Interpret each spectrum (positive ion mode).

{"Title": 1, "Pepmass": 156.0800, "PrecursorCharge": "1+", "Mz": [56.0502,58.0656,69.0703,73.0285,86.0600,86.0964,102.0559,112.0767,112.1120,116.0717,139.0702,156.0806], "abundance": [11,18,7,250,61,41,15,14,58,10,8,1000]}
No annotation. It comes off at 414 s.

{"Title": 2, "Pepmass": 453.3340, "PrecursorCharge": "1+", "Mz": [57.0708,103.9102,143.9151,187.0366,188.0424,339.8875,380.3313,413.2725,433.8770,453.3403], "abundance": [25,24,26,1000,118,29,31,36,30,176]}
Ion formula probably C28H46NaO3+. This ion alone may not settle the call. Confidence 0.77. It comes off at 416 s.
Peaks: 187.0366 = C9H8NaO3+

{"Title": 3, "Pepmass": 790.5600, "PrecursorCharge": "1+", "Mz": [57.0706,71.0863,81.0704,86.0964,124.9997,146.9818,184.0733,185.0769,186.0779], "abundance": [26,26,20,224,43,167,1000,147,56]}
C42H81NO10P+; most likely C42H80NO10P as [M+H]+. No structure assigned. A better scan would help confirm this. Confidence 0.77. It comes off at 418 s.
Peaks: 86.0964 = C5H12N+; 124.9997 = C2H6O4P+; 184.0733 = C5H15NO4P+

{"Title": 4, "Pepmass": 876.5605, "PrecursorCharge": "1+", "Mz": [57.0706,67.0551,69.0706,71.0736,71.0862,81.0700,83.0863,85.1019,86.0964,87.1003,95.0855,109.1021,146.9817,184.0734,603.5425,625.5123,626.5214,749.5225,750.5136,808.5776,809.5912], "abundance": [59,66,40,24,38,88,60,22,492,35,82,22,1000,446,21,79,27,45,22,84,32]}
Fragments with one fitting formula: 95.0855 C7H11+, 86.0964 C5H12N+, 83.0863 C6H11+, 81.0700 C6H9+, 67.0551 C5H7+, 57.0706 C4H9+. It comes off at 420 s.

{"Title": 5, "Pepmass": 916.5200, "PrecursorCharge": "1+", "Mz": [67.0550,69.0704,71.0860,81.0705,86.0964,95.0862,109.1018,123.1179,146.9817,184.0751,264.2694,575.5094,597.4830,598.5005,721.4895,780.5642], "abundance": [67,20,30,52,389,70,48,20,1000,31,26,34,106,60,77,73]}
Fragments with one fitting formula: 95.0862 C7H11+, 86.0964 C5H12N+, 81.0705 C6H9+, 67.0550 C5H7+. It comes off at 421 s.

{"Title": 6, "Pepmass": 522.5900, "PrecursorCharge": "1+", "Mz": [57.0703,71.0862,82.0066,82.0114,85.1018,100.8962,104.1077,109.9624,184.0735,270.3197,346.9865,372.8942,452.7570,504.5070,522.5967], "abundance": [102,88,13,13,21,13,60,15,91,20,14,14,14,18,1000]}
Fragments with one fitting formula: 104.1077 C5H14NO+, 85.1018 C6H13+, 71.0862 C5H11+, 57.0703 C4H9+. Possible markers: 104.1077 (choline). It comes off at 423 s.

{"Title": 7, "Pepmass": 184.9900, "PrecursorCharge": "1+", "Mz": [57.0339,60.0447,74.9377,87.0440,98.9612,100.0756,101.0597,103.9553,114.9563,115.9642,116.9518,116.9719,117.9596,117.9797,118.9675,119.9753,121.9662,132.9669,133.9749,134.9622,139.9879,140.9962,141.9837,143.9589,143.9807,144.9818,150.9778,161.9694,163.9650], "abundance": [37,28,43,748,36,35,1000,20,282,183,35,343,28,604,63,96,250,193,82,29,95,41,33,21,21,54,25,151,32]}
Likely inorganic or metal-containing ion. Confidence 0.80. It comes off at 424 s.

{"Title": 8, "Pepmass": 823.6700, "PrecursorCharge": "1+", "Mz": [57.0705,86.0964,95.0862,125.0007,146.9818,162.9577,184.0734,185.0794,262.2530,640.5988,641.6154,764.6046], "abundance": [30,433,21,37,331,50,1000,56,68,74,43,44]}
Ion formula probably C46H93N2NaO6P+. Confidence 0.58. It comes off at 425 s.
Peaks: 86.0964 = C5H12N+; 146.9818 = C2H5NaO4P+; 262.2530 = C18H32N+

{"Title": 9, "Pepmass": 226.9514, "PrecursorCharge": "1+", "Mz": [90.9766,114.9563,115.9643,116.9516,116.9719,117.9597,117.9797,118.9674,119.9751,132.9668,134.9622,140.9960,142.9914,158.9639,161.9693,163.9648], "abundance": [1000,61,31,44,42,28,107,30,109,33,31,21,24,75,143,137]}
Likely inorganic or metal-containing ion. Confidence 0.80. It comes off at 425 s.

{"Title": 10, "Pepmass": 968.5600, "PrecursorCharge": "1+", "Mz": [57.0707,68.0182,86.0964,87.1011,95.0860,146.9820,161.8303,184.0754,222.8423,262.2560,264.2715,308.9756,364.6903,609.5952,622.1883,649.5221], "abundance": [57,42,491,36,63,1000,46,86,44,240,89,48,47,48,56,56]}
Fragments with one fitting formula: 95.0860 C7H11+, 86.0964 C5H12N+, 57.0707 C4H9+. It comes off at 425 s.

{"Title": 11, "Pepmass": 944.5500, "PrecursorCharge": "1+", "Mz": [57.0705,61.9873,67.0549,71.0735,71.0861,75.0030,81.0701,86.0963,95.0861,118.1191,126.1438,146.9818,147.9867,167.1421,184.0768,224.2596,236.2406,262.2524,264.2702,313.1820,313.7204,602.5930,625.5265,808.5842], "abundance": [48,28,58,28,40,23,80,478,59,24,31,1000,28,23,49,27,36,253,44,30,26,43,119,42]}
Fragments with one fitting formula: 95.0861 C7H11+, 86.0963 C5H12N+, 81.0701 C6H9+, 67.0549 C5H7+. Possible markers: 86.0963 (leucine or isoleucine immonium). It comes off at 426 s.

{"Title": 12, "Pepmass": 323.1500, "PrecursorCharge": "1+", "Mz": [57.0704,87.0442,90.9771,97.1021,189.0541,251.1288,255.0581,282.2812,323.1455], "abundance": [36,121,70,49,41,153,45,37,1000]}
Fragments with one fitting formula: 97.1021 C7H13+, 87.0442 C4H7O2+, 57.0704 C4H9+. It comes off at 428 s.

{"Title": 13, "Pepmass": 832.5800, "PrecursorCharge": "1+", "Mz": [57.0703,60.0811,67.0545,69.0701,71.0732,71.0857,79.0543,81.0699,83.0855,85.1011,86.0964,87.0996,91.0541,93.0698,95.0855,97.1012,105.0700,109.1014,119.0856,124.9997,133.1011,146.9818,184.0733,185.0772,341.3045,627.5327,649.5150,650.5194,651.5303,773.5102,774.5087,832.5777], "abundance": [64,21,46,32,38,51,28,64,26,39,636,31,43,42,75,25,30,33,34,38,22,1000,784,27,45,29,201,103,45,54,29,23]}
C46H84NNaO8P+; most likely C46H84NO8P as [M+Na]+. No structure assigned. Likely class: Glycerophospholipids. Confidence 0.85. It comes off at 428 s.
Peaks: 57.0703 = C4H9+; 67.0545 = C5H7+; 71.0857 = C5H11+; 81.0699 = C6H9+; 86.0964 = C5H12N+; 91.0541 = C7H7+; 93.0698 = C7H9+; 95.0855 = C7H11+; 146.9818 = C2H5NaO4P+; 341.3045 = C21H41O3+; 773.5102 = C43H75NaO8P+ loss of C3H9N; 832.5777 = precursor

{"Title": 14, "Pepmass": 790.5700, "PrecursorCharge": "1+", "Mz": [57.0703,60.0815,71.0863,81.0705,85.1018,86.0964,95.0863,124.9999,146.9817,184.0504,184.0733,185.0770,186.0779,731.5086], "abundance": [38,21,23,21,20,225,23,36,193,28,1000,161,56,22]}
Ion formula probably C44H82NNaO7P+. Likely class: Glycerophospholipids. Confidence 0.56. It comes off at 429 s.
Peaks: 86.0964 = C5H12N+; 146.9817 = C2H5NaO4P+

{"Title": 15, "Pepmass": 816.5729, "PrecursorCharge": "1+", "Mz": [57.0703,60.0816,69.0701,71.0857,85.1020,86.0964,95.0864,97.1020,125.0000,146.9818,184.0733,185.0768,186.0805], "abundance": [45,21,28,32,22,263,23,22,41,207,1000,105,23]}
Probably PC 36:3;O2, C44H82NO10P, as [M+H]+. Confidence 0.82. It comes off at 429 s.
Peaks: 57.0703 = C4H9+; 86.0964 = C5H12N+; 125.0000 = C2H6O4P+; 184.0733 = C5H15NO4P+

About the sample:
Organism or sample type: Homo sapiens
Acquired on: Q Exactive
Preparation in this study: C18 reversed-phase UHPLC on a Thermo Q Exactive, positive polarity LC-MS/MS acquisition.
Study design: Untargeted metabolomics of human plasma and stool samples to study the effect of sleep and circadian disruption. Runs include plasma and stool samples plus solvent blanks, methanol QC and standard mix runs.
Method: C18 RP-UHPLC, positive mode, Q Exactive
Material: blood plasma
Data set: ONR HumanStudy
